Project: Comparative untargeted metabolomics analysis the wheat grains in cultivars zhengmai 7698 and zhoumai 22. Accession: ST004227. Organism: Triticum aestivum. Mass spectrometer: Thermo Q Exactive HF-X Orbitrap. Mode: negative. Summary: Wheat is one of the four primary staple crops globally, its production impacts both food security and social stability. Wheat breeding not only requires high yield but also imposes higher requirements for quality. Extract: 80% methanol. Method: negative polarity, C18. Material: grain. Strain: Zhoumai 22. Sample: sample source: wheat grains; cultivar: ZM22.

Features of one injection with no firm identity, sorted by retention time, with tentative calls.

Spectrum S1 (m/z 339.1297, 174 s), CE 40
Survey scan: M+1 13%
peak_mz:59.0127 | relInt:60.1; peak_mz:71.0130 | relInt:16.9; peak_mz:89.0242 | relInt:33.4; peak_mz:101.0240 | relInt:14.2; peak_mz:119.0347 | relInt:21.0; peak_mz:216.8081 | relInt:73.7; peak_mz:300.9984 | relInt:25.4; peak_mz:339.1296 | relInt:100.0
C13H23O10-; most likely C13H24O10 as [M-H]-. No structure assigned.
Peak formulas, by exact mass: m/z 59.0127 C2H3O2- | m/z 71.0130 C3H3O2- | m/z 89.0242 C3H5O3- | m/z 101.0240 C4H5O3- | m/z 119.0347 C4H7O4- | m/z 339.1296 C13H23O10- precursor
Ranked candidates for C13H24O10 [M-H]-: CC1OC(COC2OC(CO)C(O)C(O)C2O)C(O)C(O)C1O, p=0.16 | CC1C(OC2OC(CO)C(O)C(O)C2O)OC(CO)C(O)C1O, p=0.11 | CCC1(O)OC(CO)C(O)C1OC1OC(CO)C(O)C(O)C1O, p=0.08 | COC1CC(O)C(O)C(COC2OC(CO)C(O)C(O)C2O)O1, p=0.07 | CC1C(CO)OC(OC2OC(CO)C(O)C(O)C2O)C(O)C1O, p=0.06 | something else, p=0.52

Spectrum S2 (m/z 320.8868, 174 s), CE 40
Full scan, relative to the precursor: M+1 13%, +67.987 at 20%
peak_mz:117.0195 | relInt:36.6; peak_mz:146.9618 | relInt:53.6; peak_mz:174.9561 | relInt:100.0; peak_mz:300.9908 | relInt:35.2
Reads as inorganic or metal-containing ion. This scan alone may not settle the call.

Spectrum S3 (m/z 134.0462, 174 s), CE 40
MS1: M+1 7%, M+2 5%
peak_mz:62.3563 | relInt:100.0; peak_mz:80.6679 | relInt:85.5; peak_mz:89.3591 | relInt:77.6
Best ion formula, uncertain: C4H8NO4-. Possibly formed in the source. Some main peaks are unassigned, so the spectrum may be mixed.

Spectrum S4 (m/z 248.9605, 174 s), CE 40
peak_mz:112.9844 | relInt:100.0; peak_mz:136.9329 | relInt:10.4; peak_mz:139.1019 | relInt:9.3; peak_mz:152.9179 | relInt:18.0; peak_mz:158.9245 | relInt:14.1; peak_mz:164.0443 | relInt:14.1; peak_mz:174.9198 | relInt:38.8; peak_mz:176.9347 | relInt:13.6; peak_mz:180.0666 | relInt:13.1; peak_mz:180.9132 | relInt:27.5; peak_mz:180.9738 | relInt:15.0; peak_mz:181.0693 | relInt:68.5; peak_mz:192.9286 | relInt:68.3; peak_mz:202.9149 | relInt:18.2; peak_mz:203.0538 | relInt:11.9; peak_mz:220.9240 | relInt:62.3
Reads as inorganic or metal-containing ion. The spectrum may be mixed.

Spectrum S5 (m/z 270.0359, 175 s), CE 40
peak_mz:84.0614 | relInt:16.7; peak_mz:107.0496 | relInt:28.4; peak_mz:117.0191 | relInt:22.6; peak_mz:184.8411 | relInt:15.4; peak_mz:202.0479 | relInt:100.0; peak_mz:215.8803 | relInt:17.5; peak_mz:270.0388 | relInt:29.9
No formula scored well. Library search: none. The spectrum may be mixed.

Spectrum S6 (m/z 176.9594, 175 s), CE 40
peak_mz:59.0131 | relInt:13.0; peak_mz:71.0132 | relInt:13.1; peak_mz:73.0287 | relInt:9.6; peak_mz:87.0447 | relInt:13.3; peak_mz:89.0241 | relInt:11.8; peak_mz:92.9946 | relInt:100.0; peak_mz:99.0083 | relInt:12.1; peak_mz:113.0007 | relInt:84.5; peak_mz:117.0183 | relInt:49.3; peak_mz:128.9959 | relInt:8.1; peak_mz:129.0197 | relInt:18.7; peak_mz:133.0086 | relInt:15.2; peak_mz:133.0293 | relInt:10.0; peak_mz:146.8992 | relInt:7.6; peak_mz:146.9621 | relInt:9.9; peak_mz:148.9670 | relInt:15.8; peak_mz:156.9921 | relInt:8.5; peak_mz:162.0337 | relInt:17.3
No formula scored well. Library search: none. The spectrum may be mixed.

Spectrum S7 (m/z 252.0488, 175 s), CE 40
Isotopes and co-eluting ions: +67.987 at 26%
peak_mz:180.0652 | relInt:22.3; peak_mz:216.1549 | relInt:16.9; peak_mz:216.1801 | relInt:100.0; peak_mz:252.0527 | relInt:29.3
Best ion formula, uncertain: C9H11NNaO6-. Another ion of the same compound would help confirm this. Some main peaks are unassigned, so the spectrum may be mixed.

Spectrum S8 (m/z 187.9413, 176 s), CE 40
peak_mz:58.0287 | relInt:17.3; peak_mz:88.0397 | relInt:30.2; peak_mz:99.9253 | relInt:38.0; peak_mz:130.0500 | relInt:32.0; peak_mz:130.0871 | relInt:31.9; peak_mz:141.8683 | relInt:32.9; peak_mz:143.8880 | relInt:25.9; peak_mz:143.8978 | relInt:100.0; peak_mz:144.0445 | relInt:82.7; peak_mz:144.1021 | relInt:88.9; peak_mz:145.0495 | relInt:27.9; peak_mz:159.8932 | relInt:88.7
Reads as inorganic or metal-containing ion. The spectrum may be mixed.

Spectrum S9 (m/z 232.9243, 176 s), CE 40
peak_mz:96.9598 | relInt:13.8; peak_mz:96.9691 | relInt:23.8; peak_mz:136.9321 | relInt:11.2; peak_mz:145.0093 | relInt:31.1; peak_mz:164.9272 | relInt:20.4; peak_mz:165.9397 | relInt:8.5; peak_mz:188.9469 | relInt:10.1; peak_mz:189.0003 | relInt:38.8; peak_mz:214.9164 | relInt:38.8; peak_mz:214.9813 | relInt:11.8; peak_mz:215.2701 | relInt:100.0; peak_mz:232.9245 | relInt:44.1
Reads as inorganic or metal-containing ion. This scan alone may not settle the call. The spectrum may be mixed.

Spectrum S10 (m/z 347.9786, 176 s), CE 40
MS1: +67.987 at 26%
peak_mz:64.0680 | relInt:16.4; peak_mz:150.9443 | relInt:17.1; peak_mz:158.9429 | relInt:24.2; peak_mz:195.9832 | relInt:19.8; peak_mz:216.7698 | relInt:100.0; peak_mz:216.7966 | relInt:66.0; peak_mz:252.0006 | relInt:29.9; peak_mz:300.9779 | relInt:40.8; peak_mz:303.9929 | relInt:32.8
Reads as inorganic or metal-containing ion.

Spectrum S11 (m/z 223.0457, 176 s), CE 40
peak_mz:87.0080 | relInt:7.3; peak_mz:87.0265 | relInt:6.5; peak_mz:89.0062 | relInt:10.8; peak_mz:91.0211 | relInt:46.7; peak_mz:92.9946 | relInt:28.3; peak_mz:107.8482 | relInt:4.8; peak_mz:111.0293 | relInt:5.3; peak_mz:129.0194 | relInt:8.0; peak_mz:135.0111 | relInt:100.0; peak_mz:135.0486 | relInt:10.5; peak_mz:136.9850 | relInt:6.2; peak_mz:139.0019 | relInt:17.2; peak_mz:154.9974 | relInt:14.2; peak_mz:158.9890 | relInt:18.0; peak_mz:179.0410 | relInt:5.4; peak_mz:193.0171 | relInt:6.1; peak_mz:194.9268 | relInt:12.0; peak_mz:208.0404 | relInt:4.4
Best ion formula, uncertain: C7H11O8-. Another ion of the same compound would help confirm this. Some main peaks are unassigned, so the spectrum may be mixed. The spectrum may be mixed.

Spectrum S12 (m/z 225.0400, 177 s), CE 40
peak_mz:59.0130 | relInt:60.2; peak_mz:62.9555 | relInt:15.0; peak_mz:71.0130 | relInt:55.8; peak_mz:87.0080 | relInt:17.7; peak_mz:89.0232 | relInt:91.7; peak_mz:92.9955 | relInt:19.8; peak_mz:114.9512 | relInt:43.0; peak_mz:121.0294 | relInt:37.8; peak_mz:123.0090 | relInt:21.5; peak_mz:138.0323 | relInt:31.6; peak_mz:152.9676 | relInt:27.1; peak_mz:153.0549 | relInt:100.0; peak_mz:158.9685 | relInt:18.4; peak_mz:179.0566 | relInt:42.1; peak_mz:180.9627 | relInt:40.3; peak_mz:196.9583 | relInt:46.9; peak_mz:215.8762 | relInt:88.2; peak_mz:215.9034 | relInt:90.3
No formula scored well. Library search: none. The spectrum may be mixed.

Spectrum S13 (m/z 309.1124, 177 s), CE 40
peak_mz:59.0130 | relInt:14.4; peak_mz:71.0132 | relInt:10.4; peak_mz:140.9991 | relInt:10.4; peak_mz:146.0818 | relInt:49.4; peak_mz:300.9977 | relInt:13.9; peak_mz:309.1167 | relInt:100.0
No formula scored well. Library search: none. The spectrum may be mixed.

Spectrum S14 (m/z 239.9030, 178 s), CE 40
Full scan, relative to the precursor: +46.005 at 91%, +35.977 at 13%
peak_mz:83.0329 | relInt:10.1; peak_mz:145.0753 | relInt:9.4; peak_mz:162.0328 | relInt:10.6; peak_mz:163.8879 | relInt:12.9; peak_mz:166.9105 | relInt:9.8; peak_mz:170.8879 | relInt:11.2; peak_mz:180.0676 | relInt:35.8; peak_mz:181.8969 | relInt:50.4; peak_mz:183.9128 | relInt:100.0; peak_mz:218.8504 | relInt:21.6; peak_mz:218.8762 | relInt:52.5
Reads as inorganic or metal-containing ion.

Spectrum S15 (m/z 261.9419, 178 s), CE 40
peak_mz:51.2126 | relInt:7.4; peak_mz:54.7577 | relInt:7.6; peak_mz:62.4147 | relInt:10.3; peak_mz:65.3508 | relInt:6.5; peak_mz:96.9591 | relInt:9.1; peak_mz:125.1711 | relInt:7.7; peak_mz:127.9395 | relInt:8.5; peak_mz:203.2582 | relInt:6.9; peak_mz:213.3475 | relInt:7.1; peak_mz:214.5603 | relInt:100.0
Reads as inorganic or metal-containing ion. This scan alone may not settle the call.
